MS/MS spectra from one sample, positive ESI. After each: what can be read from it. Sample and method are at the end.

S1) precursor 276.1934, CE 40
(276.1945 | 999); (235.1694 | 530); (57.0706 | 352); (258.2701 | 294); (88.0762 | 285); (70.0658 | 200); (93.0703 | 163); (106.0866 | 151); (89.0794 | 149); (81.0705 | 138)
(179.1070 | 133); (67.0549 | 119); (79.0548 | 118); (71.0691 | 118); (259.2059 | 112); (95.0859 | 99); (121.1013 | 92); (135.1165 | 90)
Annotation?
Small ions: 135.1165 C10H15+, 121.1013 C9H13+, 106.0866 C4H12NO2+, 95.0859 C7H11+, 93.0703 C7H9+, 88.0762 C4H10NO+, 81.0705 C6H9+, 79.0548 C6H7+, 70.0658 C4H8N+, 67.0549 C5H7+, 57.0706 C4H9+. Possible markers: 70.0658 (proline immonium). The spectrum may be mixed. Observed at 400 s.

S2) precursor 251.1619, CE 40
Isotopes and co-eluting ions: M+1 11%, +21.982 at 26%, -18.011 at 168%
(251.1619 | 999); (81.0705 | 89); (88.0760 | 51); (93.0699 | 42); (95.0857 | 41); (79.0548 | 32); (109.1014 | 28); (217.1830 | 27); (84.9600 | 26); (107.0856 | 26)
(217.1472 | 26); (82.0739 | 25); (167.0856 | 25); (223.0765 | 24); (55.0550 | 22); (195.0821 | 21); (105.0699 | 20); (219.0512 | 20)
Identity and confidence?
Tentative composition C13H24NaO3+. This spectrum alone may not be enough to confirm it. Observed at 400 s.

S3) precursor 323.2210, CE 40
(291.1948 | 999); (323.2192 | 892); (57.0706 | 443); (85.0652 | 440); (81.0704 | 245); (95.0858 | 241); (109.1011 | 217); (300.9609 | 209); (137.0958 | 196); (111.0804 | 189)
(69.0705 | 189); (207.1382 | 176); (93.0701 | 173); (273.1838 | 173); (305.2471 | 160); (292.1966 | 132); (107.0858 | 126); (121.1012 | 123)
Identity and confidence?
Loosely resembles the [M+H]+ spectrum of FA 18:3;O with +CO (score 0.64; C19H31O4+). Ranked ion formulas (unconfirmed): C19H31O4+ 0.66. The first would be C19H30O4 as [M+H]+. If C19H31O4+: assigned ions: 291.1948 C18H27O3+, 207.1382 C13H19O2+, 137.0958 C9H13O+, 121.1012 C9H13+, 111.0804 C7H11O+, 109.1011 C8H13+, 107.0858 C8H11+, 95.0858 C7H11+, 93.0701 C7H9+, 85.0652 C5H9O+, 81.0704 C6H9+, 69.0705 C5H9+, 57.0706 C4H9+. Losses from the precursor: CH4O to 291.1948. The spectrum may be mixed. Observed at 401 s.

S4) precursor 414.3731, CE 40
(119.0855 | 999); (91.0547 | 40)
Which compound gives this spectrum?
Tentative composition C28H48NO+. Observed at 401 s.
Fragment ions: 91.0547 C7H7+; 119.0855 C9H11+

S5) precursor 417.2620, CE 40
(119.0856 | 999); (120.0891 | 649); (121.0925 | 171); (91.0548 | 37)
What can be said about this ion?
Small ions: 119.0856 C9H11+. The spectrum may be mixed. Observed at 402 s.

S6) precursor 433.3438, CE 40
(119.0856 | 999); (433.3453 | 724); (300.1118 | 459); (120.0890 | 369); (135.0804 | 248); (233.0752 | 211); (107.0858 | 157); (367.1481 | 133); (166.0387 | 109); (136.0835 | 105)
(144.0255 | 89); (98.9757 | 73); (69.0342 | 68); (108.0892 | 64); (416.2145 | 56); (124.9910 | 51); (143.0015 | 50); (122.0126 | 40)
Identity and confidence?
Tentative composition C29H46NaO+. Likely class: Steroids and steroid derivatives. Another ion of the same compound would help confirm this. The spectrum may be mixed. Observed at 402 s.
Fragment ions: 69.0342 C4H5O+; 107.0858 C8H11+; 119.0856 C9H11+; 135.0804 C9H11O+; 166.0387 C10H7NaO+•; 433.3453 precursor

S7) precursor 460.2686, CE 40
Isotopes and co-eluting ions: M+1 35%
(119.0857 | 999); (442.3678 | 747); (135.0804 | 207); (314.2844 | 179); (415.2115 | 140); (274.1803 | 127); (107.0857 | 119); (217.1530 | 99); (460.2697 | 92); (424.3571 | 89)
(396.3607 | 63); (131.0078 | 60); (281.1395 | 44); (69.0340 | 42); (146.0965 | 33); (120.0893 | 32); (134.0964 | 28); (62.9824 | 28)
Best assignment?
Losses from the precursor: C2H7N to 415.2115. Small ions: 119.0857 C9H11+, 107.0857 C8H11+. Observed at 403 s.

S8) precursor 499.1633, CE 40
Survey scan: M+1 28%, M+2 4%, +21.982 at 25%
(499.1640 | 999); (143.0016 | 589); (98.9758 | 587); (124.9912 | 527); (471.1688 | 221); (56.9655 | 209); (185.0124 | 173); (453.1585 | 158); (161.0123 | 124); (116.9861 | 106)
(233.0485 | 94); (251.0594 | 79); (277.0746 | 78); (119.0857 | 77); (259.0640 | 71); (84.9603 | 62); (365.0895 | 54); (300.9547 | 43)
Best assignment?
Losses from the precursor: CO to 471.1688, CH2O2 to 453.1585. Small ions: 119.0857 C9H11+. Observed at 403 s.

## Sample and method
Source: Triticum aestivum
Mass spectrometer: Thermo Q Exactive HF-X Orbitrap
Material: grain
Extract: 80% methanol
Strain: Zhengmai 7698
Method: positive polarity, C18
Run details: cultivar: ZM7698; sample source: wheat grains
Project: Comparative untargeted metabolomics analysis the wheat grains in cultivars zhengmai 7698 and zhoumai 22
